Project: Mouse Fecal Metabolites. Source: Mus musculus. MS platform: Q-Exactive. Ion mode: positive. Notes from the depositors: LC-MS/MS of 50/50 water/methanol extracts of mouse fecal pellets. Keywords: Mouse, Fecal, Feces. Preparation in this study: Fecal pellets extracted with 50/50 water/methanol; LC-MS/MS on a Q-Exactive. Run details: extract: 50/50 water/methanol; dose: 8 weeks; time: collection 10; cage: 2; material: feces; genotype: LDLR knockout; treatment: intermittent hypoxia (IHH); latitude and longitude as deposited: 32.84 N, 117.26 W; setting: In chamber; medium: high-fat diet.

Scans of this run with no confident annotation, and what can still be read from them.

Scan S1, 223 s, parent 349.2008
81.070,9(C6H9+) 83.086,9(C6H11+) 95.085,10(C7H11+) 107.086,11(C8H11+) 109.102,11(C8H13+) 121.103,11 126.022,17 133.101,10(C10H13+) 145.101,9(C11H13+) 147.117,12(C11H15+) 159.119,16 161.132,10(C12H17+ (loss of C8H12O5)) 166.086,25 171.117,28(C13H15+ (loss of C7H14O5)) 173.133,15(C13H17+ (loss of C7H12O5)) 180.102,9 217.122,17(C14H17O2+ (loss of C6H12O3)) 239.179,14(C18H23+ (loss of C2H6O5)) 257.190,100(C18H25O+ (loss of C2H4O4)) 258.193,23 285.185,27(C19H25O2+ (loss of CH2O2 + H2O)) 303.195,23(C19H27O3+ (loss of CH2O2)) 313.220,25 331.195,34 331.231,21 332.198,13 333.211,11 349.201,21(precursor)
-> Likely formula C20H28O5 ([M+H]+, ion C20H29O5+).

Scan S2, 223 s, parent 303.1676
81.070,4(C6H9+) 93.071,3 95.086,5(C7H11+) 107.086,3 109.103,3 121.103,3 124.076,22(C7H10NO+ (loss of C10H13NO2)) 126.091,3 133.103,3 137.060,12(C8H9O2+ (loss of C9H14N2O)) 138.092,4(C8H12NO+ (loss of C9H11NO2)) 145.103,3 147.119,3 157.101,3 159.119,3 164.070,5(C9H10NO2+ (loss of C8H13NO)) 173.133,8(C13H17+ (loss of C4H6N2O3)) 180.080,3 180.102,100(C10H14NO2+ (loss of C7H9NO)) 181.105,9 182.084,3 213.164,9(C16H21+ (loss of CH2N2O3)) 239.183,3 257.194,3 259.169,4 261.109,3 285.189,5 287.204,3
-> Likely formula C17H22N2O3 ([M+H]+, ion C17H23N2O3+).

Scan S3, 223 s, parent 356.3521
55.055,1(C4H7+) 58.066,1(C3H8N+) 69.070,1(C5H9+) 81.070,1(C6H9+) 83.086,1(C6H11+) 95.085,1(C7H11+) 97.101,1(C7H13+) 133.101,1(C10H13+) 145.101,1 159.117,1 184.206,1(C12H26N+ (loss of C10H20O2)) 200.201,4(C12H26NO+ (loss of C10H20O)) 201.204,1 202.217,3(C12H28NO+ (loss of C10H18O)) 356.352,100(precursor)
-> Best ion formula, uncertain: C22H46NO2+.

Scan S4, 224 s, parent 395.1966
81.070,7(C6H9+) 93.070,4 95.086,7(C7H11+) 105.070,3 107.086,7(C8H11+) 109.101,10(C8H13+) 119.086,5(C9H11+) 120.081,7(C8H10N+) 121.101,5(C9H13+) 124.076,15(C7H10NO+) 133.101,6(C10H13+) 145.101,4(C11H13+) 157.101,3 159.117,7(C12H15+) 161.132,5(C12H17+) 185.133,3 198.092,4(C13H12NO+ (loss of C10H15NO3)) 211.148,3 212.107,5(C14H14NO+ (loss of C9H13NO3)) 226.122,9(C15H16NO+ (loss of C8H11NO3)) 269.189,4(C19H25O+ (loss of C4H2N2O3)) 270.112,5(C16H16NO3+ (loss of C7H11NO)) 271.120,100(C16H17NO3+•) 272.127,79(C16H18NO3+ (loss of C7H9NO)) 273.131,13 287.236,4 379.299,5 395.197,45(precursor)
-> Best ion formula, uncertain: C23H27N2O4+.

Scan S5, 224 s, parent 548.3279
60.045,10 81.070,9(C6H9+) 95.086,6(C7H11+) 107.086,8(C8H11+) 109.101,17(C8H13+) 119.087,5 121.101,6(C9H13+) 127.113,5 133.101,8(C10H13+) 145.101,5(C11H13+) 147.117,5(C11H15+) 159.117,9(C12H15+) 229.159,12(C16H21O+) 243.174,9(C17H23O+) 269.194,8(C16H29OS+) 271.205,8(C19H27O+) 299.174,100(C15H25NO5+•) 300.181,85(C15H26NO5+) 301.184,10 379.300,18 380.303,5 397.310,62 398.314,21 415.321,67 416.324,23 424.257,7 425.267,7 548.331,8(precursor)
-> Ion formula C27H50NO8S+; adduct and structure open. Likely class: Steroids and steroid derivatives. A better scan would help confirm this.

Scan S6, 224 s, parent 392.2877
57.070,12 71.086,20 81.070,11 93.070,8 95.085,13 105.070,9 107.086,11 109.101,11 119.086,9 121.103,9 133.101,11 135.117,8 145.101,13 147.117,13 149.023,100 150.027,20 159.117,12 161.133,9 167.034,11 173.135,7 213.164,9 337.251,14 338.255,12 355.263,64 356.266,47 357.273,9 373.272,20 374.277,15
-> Ion formula C24H39O4+; adduct and structure open. Likely class: Steroids and steroid derivatives. What was isolated is the M+1 isotope of that ion.

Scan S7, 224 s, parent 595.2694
85.065,6(C5H9O+) 95.085,3 107.085,2 123.081,2 126.022,100(C2H8NO3S+) 128.018,3 133.101,3 147.117,2 159.117,4 180.102,4 185.132,2 199.148,3 208.064,8(C7H14NO4S+) 209.133,5 213.164,4 227.143,5(C16H19O+) 227.179,3 319.241,7 337.252,19 338.255,4 355.263,14(C24H35O2+) 356.266,4 462.267,17(C22H40NO9+ (loss of C4H7NS2)) 463.271,4 480.278,45(C23H46NO5S2+ (loss of C3HNO4)) 481.281,15 482.280,3
-> Best ion formula, uncertain: C26H47N2O9S2+. This ion alone may not settle the call.

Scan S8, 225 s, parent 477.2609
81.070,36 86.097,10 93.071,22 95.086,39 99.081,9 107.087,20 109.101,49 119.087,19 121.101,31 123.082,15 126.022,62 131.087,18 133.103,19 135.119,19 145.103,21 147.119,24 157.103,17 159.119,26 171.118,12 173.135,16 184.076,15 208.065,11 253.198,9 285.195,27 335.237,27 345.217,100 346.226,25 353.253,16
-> Mass differences fit C5H8O4 to 345.217. By mass alone: 171.118 C13H15+, 121.101 C9H13+, 119.087 C9H11+, 109.101 C8H13+, 107.087 C8H11+, 95.086 C7H11+, 93.071 C7H9+, 86.097 C5H12N+, 81.070 C6H9+. Formula: undetermined. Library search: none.

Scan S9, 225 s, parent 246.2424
57.070,2(C4H9+ (loss of C10H23NO2)) 70.065,3 71.086,1(C5H11+ (loss of C9H21NO2)) 88.076,7 102.091,2 106.086,6 124.087,21 125.091,1 148.088,1 215.120,1 224.124,1 228.232,5(C14H30NO+ (loss of H2O)) 229.239,1 246.242,100(precursor)
-> Ion formula C14H32NO2+; adduct and structure open. Likely class: Fatty Acyls.

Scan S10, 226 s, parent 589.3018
180.102,8(C10H14NO2+) 211.123,3 299.138,61(C17H19N2O3+) 300.142,3 301.154,17(C17H21N2O3+) 333.183,22 334.187,6 343.165,23(C19H23N2O4+) 346.191,39(C22H24N3O+) 347.195,11 348.207,41(C22H26N3O+) 349.210,12 392.197,14(C23H26N3O3+ (loss of C10H15NO3)) 393.199,4 397.310,11 405.205,11 406.213,30(C24H28N3O3+ (loss of C9H13NO3)) 407.215,8 415.321,8 421.236,19 422.239,6 447.215,7(C28H31O5+ (loss of C5H10N4O)) 448.221,3 464.219,100(C26H30N3O5+ (loss of C7H11NO)) 465.224,77(C28H33O6+ (loss of C5H8N4)) 466.233,83(C26H32N3O5+ (loss of C7H9NO)) 467.236,6 589.302,38(precursor)
-> Likely formula C33H40N4O6 ([M+H]+, ion C33H41N4O6+). Likely class: Tetrapyrroles and derivatives.
Candidates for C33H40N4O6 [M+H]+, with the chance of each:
  0.13 CC=C1C(=CC2=NC(=Cc3[nH]c(CC4NC(=O)C(CC)=C4C)c(C)c3CCC(=O)O)C(CCC(=O)O)=C2C)NC(=O)C1C (in silico)
  0.87 not listed

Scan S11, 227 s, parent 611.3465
124.076,4 126.022,19 126.093,2 164.040,2 180.102,100(C10H14NO2+) 181.106,11 206.048,11 209.133,2 224.059,7 227.144,2 303.170,17(C17H23N2O3+) 304.172,4 305.185,3 319.247,3 337.252,6(C24H33O+) 462.267,14 480.278,6 498.291,3
-> Likely formula C33H46N4O7 ([M+H]+, ion C33H47N4O7+). A better scan would help confirm this.

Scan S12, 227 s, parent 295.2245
55.055,44(C4H7+) 67.055,59(C5H7+) 69.071,31(C5H9+) 71.086,91(C5H11+) 79.055,39(C6H7+) 81.070,86(C6H9+) 83.086,52(C6H11+) 93.070,81(C7H9+) 95.050,30(C6H7O+) 95.085,80(C7H11+) 97.102,68(C7H13+ (loss of C11H18O3)) 99.081,65(C6H11O+ (loss of C12H20O2)) 105.071,36(C8H9+ (loss of C10H22O3)) 107.086,66(C8H11+ (loss of C10H20O3)) 109.102,51(C8H13+ (loss of C10H18O3)) 119.087,31 121.102,50(C9H13+ (loss of C9H18O3)) 125.096,55(C8H13O+ (loss of C10H18O2)) 133.103,43 135.119,44 145.101,56(C11H13+ (loss of C7H18O3)) 151.112,72(C10H15O+ (loss of C8H16O2)) 157.104,30 189.115,37 249.163,66 251.179,69 277.216,100(C18H29O2+ (loss of H2O)) 279.145,31
-> Likely formula C18H30O3 ([M+H]+, ion C18H31O3+). Likely class: Fatty Acyls.

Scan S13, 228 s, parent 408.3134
81.070,6(C6H9+) 93.070,3 95.085,5(C7H11+) 105.070,4(C8H9+) 107.086,6(C8H11+) 119.086,5(C9H11+) 121.101,4 133.101,5(C10H13+) 135.117,3 145.101,6(C11H13+) 147.117,5(C11H15+) 159.117,8(C12H15+) 161.133,3 199.149,5(C15H19+) 213.164,10(C16H21+ (loss of C8H21NO4)) 227.179,5 241.195,5 245.153,4 313.215,4(C21H29O2+ (loss of C3H13NO2)) 319.242,4(C24H31+ (loss of H11NO4)) 337.252,6(C24H33O+ (loss of H9NO3)) 353.247,3 354.251,4 355.263,100(C24H35O2+ (loss of 2 H2O + NH3)) 356.266,33 357.270,4 373.273,30(C24H37O3+ (loss of H2O + NH3)) 374.277,9
-> Tentatively 7alpha-hydroxy-3-oxo-5beta-cholan-24-oate, CC(CCC(=O)O)C1CCC2C3C(O)CC4CC(=O)CCC4(C)C3CCC12C or a related isomer (C24H38O4, [M+NH4]+). Likely class: Steroids and steroid derivatives.
Candidates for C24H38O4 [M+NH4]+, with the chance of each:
  0.30 Apocholic acid, CC(CCC(=O)O)C1CCC2=C3CCC4CC(O)CCC4(C)C3CC(O)C21C
  0.12 7alpha-hydroxy-3-oxo-5beta-cholan-24-oate, CC(CCC(=O)O)C1CCC2C3C(O)CC4CC(=O)CCC4(C)C3CCC12C
  0.58 not listed

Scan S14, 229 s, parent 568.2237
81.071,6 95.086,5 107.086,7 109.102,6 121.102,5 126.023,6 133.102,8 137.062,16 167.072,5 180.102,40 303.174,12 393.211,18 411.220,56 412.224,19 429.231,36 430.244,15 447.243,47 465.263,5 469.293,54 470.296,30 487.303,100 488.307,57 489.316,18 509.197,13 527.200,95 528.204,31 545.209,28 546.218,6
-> By mass alone: 133.102 C10H13+, 121.102 C9H13+, 109.102 C8H13+, 107.086 C8H11+, 95.086 C7H11+, 81.071 C6H9+. Formula: undetermined. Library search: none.

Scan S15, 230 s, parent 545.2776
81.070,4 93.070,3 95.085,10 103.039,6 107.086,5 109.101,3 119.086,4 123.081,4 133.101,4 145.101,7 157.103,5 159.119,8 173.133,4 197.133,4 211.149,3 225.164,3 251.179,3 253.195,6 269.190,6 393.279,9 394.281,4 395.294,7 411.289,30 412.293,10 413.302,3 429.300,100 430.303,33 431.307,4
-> Best ion formula, uncertain: C27H45O9S+. This ion alone may not settle the call.

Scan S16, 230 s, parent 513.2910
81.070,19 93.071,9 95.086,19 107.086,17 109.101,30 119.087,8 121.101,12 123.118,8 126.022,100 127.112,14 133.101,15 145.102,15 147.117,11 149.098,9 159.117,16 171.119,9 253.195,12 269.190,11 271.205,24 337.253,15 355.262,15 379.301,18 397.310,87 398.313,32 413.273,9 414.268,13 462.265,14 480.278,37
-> By mass alone: 159.117 C12H15+, 147.117 C11H15+, 145.102 C11H13+, 133.101 C10H13+, 121.101 C9H13+, 109.101 C8H13+, 107.086 C8H11+, 95.086 C7H11+, 93.071 C7H9+, 81.070 C6H9+. Formula: undetermined. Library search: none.

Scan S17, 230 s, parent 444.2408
81.070,25(C6H9+) 86.097,34(C5H12N+) 93.070,22(C7H9+) 95.087,28(C7H11+) 105.070,18(C8H9+) 107.086,18(C8H11+) 109.101,52(C8H13+) 119.087,17 121.101,68(C9H13+) 123.118,45 126.022,77(C2H8NO3S+) 133.103,16 135.117,27(C10H15+) 145.101,19(C11H13+) 147.117,22(C11H15+) 149.134,29 159.119,19 180.105,16(C7H18NO2S+) 191.143,18(C13H19O+) 210.044,18(C6H12NO5S+) 264.127,34(C11H22NO4S+ (loss of C11H16O2)) 273.225,24(C16H33OS+ (loss of C6H5NO5)) 301.216,19(C20H29O2+ (loss of C2H9NO4S)) 316.157,22(C15H26NO4S+ (loss of C7H12O2)) 398.236,100(C21H36NO4S+ (loss of CH2O2)) 399.239,24 426.230,22(C22H36NO5S+ (loss of H2O)) 427.293,18
-> Likely formula C22H37NO6S ([M+H]+, ion C22H38NO6S+). Likely class: Prenol lipids.

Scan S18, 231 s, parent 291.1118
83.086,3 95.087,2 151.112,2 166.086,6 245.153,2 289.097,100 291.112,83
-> Formula candidates: C10H19N4O4S+ 0.09. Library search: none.

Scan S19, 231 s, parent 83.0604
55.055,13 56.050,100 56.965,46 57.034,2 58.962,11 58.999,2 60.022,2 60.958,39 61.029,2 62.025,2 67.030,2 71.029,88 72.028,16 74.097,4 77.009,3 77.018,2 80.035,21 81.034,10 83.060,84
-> Ion formula C4H7N2+; adduct and structure open. A better scan would help confirm this. Some main peaks are unassigned, so the spectrum may be mixed.
